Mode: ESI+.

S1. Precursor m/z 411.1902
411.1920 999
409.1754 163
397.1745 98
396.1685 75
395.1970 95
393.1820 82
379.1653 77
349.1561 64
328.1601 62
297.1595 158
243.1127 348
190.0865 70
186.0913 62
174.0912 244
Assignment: Tentative composition C23H27N2O5+. Confidence 0.59. Elutes at 1121 s.
Annotated peaks: 174.0912: C11H12NO+; 186.0913: C12H12NO+; 190.0865: C11H12NO2+; 243.1127: C14H15N2O2+; 297.1595: C18H21N2O2+; 349.1561: C21H21N2O3+ (loss of C2H6O2); 379.1653: C22H23N2O4+ (loss of CH4O); 393.1820: C23H25N2O4+ (loss of H2O); 396.1685: C22H24N2O5+•; 397.1745: C22H25N2O5+ (loss of CH2); 411.1920: C23H27N2O5+ precursor

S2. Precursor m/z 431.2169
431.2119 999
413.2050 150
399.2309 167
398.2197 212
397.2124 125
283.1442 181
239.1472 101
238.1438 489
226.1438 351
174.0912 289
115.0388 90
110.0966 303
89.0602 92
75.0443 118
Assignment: Losses from the precursor: H2O to 413.2050. Tentative formulas, best first: C23H31N2O6+ (90% of fragment height). The first would be C23H30N2O6 as [M+H]+. Assuming C23H31N2O6+: fragment formulas: 413.2050 C23H29N2O5+, 283.1442 C17H19N2O2+, 238.1438 C13H20NO3+, 226.1438 C12H20NO3+, 174.0912 C11H12NO+, 115.0388 C5H7O3+, 110.0966 C7H12N+, 75.0443 C3H7O2+. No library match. Elutes at 1126 s.

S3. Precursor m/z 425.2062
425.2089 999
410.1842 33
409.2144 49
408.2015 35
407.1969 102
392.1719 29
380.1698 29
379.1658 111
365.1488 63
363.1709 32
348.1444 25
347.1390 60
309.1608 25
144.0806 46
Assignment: Tentative composition C24H29N2O5+. Confidence 0.86. Elutes at 1125 s.
Annotated peaks: 144.0806: C10H10N+; 309.1608: C19H21N2O2+; 347.1390: C21H19N2O3+ (loss of C3H10O2); 363.1709: C22H23N2O3+ (loss of C2H6O2); 365.1488: C21H21N2O4+ (loss of C3H8O); 379.1658: C22H23N2O4+ (loss of C2H6O); 392.1719: C23H24N2O4+•; 407.1969: C24H27N2O4+ (loss of H2O); 410.1842: C23H26N2O5+•; 425.2089: C24H29N2O5+ precursor

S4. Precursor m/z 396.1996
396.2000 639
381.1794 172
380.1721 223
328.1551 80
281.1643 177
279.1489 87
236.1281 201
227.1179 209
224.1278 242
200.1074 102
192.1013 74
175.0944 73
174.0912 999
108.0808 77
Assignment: Ion C23H27N2O4+, likely [M+H]+ of C23H26N2O4; structure open. The selected precursor is its M+1 isotope peak. Confidence 0.78. Elutes at 1121 s.

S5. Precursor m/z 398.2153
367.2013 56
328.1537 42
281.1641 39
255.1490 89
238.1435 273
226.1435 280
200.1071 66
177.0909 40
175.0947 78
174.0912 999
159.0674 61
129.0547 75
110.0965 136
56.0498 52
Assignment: Fragments with one fitting formula: 110.0965 C7H12N+, 56.0498 C3H6N+. Tentative formulas, best first: C20H32NO7+ (87% of fragment height). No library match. Elutes at 1122 s.

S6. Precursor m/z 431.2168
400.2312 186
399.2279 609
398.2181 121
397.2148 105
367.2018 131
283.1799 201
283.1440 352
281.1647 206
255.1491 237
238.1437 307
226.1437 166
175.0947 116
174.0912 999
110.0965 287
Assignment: Tentatively CCC1CN2CCC3(OO)C(=Nc4cccc(OC)c43)C2CC1C(=COC)C(=O)OC or a related isomer (C23H30N2O6, [M+H]+). Class: Corynanthean-type alkaloids. Confidence 0.51. Elutes at 1122 s.
Annotated peaks: 110.0965: C7H12N+; 174.0912: C11H12NO+; 226.1437: C12H20NO3+; 238.1437: C13H20NO3+; 255.1491: C16H19N2O+; 281.1647: C18H21N2O+; 283.1440: C17H19N2O2+; 283.1799: C18H23N2O+; 367.2018: C22H27N2O3+ (loss of CH2O2 + H2O)

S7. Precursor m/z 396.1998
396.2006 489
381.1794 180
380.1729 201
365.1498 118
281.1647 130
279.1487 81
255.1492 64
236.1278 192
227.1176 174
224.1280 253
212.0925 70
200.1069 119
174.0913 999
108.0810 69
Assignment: Ion C23H27N2O4+, likely [M+H]+ of C23H26N2O4; structure open. The selected precursor is its M+1 isotope peak. Confidence 0.79. Elutes at 1125 s.

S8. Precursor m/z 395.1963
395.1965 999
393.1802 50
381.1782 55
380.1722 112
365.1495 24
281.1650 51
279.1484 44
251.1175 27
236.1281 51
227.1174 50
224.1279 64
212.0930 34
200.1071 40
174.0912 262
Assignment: Ion C23H27N2O4+, likely [M+H]+ of C23H26N2O4; structure open. Confidence 0.87. Elutes at 1124 s.
Annotated peaks: 174.0912: C11H12NO+; 200.1071: C13H14NO+; 212.0930: C10H14NO4+; 224.1279: C12H18NO3+; 227.1174: C14H15N2O+; 236.1281: C13H18NO3+; 251.1175: C16H15N2O+; 279.1484: C18H19N2O+; 281.1650: C18H21N2O+; 365.1495: C21H21N2O4+ (loss of C2H6); 380.1722: C22H24N2O4+•; 395.1965: C23H27N2O4+ precursor

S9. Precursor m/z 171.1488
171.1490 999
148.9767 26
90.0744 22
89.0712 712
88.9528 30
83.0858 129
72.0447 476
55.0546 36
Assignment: Ion C9H19N2O+, likely [M+H]+ of C9H18N2O; structure open. Confidence 0.90. Elutes at 1121 s.
Annotated peaks: 55.0546: C4H7+; 72.0447: C3H6NO+ (loss of C6H13N); 83.0858: C6H11+ (loss of C3H8N2O); 89.0712: C3H9N2O+ (loss of C6H10); 171.1490: C9H19N2O+ precursor
Ranked candidates for C9H18N2O [M+H]+: 3-Cyclohexyl-1,1-dimethylurea, CN(C)C(=O)NC1CCCCC1 (0.14); something else (0.86)

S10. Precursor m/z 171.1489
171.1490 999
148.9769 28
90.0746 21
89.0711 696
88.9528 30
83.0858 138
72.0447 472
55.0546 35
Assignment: Ion C9H19N2O+, likely [M+H]+ of C9H18N2O; structure open. Confidence 0.90. Elutes at 1124 s.
Annotated peaks: 55.0546: C4H7+; 72.0447: C3H6NO+ (loss of C6H13N); 83.0858: C6H11+ (loss of C3H8N2O); 89.0711: C3H9N2O+ (loss of C6H10); 171.1490: C9H19N2O+ precursor
Ranked candidates for C9H18N2O [M+H]+: 3-Cyclohexyl-1,1-dimethylurea, CN(C)C(=O)NC1CCCCC1 (0.14); something else (0.86)

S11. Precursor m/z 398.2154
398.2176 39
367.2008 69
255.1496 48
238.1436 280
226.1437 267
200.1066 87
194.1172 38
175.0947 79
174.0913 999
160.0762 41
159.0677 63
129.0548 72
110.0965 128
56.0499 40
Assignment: Fragments with one fitting formula: 110.0965 C7H12N+. Tentative formulas, best first: C20H32NO7+ (88% of fragment height). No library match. Elutes at 1126 s.

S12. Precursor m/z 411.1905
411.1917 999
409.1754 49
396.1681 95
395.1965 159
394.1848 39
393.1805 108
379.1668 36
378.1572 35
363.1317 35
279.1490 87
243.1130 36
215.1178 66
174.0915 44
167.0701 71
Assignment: Ion C23H27N2O5+, likely [M+H]+ of C23H26N2O5; structure open. Confidence 0.83. Elutes at 1127 s.
Annotated peaks: 167.0701: C9H11O3+; 174.0915: C11H12NO+; 215.1178: C13H15N2O+; 243.1130: C14H15N2O2+; 279.1490: C18H19N2O+; 378.1572: C22H22N2O4+•; 379.1668: C22H23N2O4+ (loss of CH4O); 393.1805: C23H25N2O4+ (loss of H2O); 396.1681: C22H24N2O5+•; 411.1917: C23H27N2O5+ precursor

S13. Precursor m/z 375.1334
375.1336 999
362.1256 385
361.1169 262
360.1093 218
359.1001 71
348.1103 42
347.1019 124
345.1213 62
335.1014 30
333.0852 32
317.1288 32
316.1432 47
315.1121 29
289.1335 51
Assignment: Losses from the precursor: C2H4 to 347.1019, C3H2O3 to 289.1335. Tentative formulas, best first: C22H19N2O4+ (82% of fragment height). Assuming C22H19N2O4+: peaks explained: 361.1169 C21H17N2O4+, 347.1019 C20H15N2O4+, 335.1014 C19H15N2O4+, 333.0852 C19H13N2O4+, 317.1288 C20H17N2O2+, 315.1121 C20H15N2O2+, 289.1335 C19H17N2O+. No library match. Elutes at 1123 s.

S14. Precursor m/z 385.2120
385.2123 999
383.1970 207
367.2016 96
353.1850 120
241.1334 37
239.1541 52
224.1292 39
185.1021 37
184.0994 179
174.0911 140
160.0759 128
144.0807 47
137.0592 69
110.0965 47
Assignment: The ion is C22H29N2O4+. Confidence 1.00. Elutes at 1124 s.
Annotated peaks: 110.0965: C7H12N+; 137.0592: C8H9O2+; 144.0807: C10H10N+; 160.0759: C10H10NO+; 174.0911: C11H12NO+; 184.0994: C12H12N2+•; 224.1292: C12H18NO3+; 239.1541: C16H19N2+; 241.1334: C15H17N2O+; 353.1850: C21H25N2O3+ (loss of CH4O); 367.2016: C22H27N2O3+ (loss of H2O); 385.2123: C22H29N2O4+ precursor

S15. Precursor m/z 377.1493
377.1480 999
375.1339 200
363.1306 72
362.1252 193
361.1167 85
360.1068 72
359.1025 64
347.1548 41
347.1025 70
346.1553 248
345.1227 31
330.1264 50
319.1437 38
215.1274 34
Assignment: Losses from the precursor: CH4O to 345.1227. No confident formula. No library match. Elutes at 1126 s.

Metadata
Organism: Mitragyna speciosa
Acquired on: Q Exactive Plus
Sample: material: leaf; method: positive mode, Q Exactive Plus; strain: red vein
Dataset: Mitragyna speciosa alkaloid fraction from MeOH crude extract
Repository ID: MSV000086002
